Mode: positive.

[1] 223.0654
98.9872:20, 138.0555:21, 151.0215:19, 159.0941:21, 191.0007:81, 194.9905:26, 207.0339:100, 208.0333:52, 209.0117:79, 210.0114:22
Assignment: Best ion formula, uncertain: C9H19S3+. This scan alone may not settle the call. Much of the strong signal is not assigned to this ion. Elutes at 4.5 min.

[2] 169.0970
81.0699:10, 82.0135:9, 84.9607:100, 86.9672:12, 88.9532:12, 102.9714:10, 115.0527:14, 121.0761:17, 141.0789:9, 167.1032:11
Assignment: Best ion formula, uncertain: C8H13N2O2+. Much of the strong signal is not assigned to this ion. Elutes at 4.6 min.

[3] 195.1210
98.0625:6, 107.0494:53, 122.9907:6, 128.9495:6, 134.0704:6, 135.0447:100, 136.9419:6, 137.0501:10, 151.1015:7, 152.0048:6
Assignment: Composition C11H16NO2+; not identified further. What was isolated is the M+1 isotope of that ion. (p = 0.98). Elutes at 4.7 min.

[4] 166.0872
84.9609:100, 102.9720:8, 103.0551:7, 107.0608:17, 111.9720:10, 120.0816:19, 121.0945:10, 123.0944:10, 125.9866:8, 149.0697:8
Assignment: Composition C9H12NO2+; not identified further. Much of the strong signal is not assigned to this ion. Elutes at 4.8 min.

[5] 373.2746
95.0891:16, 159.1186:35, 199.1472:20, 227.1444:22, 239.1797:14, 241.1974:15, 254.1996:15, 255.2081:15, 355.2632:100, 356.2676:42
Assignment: Composition C24H37O3+; not identified further. Elutes at 4.8 min.

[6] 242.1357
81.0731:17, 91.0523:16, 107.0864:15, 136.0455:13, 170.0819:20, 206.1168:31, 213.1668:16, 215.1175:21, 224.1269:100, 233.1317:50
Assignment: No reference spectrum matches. No confident formula. Elutes at 4.8 min.

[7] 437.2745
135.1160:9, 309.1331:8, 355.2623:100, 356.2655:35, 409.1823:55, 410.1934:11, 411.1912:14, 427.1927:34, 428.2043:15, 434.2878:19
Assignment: Best ion formula, uncertain: C25H41O4S+. This scan alone may not settle the call. Much of the strong signal is not assigned to this ion. Elutes at 4.9 min.

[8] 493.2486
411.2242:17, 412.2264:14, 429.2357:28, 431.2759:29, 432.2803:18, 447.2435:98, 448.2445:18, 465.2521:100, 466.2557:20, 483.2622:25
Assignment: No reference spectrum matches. No confident formula. Losses from the precursor: CO to 465.2521, CH2O2 to 447.2435. Elutes at 4.9 min.

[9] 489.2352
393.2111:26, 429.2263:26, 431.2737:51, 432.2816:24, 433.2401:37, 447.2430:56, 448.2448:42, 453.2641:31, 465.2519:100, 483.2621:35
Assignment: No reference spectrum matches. No confident formula. Elutes at 4.9 min.

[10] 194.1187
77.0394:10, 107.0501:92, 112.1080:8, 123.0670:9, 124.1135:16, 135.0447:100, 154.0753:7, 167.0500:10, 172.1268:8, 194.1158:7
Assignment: Composition C11H16NO2+; not identified further. This scan alone may not settle the call. Elutes at 4.9 min.

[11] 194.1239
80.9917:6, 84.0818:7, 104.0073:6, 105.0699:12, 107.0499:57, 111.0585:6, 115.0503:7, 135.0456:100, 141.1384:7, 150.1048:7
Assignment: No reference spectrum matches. No confident formula. Elutes at 5.0 min.

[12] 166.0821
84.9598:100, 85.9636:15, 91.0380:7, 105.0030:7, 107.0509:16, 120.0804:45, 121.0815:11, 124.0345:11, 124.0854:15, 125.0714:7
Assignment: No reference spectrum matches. No confident formula. Losses from the precursor: C3H6 to 124.0345. By mass alone: 91.0380 C3H7O3+. Elutes at 5.1 min.

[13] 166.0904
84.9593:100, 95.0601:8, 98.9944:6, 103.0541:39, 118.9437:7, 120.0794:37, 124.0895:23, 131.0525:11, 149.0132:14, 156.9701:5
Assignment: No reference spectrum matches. No confident formula. Losses from the precursor: H2O + NH3 to 131.0525. Elutes at 5.3 min.

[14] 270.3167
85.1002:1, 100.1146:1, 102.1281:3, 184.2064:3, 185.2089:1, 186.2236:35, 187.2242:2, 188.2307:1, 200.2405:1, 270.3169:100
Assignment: Composition C18H40N+; not identified further. This scan alone may not settle the call. Elutes at 5.4 min.

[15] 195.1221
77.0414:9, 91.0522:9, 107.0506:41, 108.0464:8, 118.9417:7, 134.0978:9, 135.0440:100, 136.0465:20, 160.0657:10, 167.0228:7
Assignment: Composition C11H16NO2+; not identified further. What was isolated is the M+1 isotope of that ion. (p = 0.94). Elutes at 5.4 min.

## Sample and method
Source: Prevotella veroralis
Mass spectrometer: maXis
Preparation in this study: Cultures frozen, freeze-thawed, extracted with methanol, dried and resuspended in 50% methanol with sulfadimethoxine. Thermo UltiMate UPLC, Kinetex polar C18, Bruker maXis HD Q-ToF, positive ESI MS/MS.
This injection: method: polar C18 reverse phase, positive ESI, maXis Q-ToF; strain: Prevotella veroralis F0319; medium: reinforced clostridial medium with bile salts; material: bacterial culture; time: 72 h anaerobic incubation; extract: methanol
Title: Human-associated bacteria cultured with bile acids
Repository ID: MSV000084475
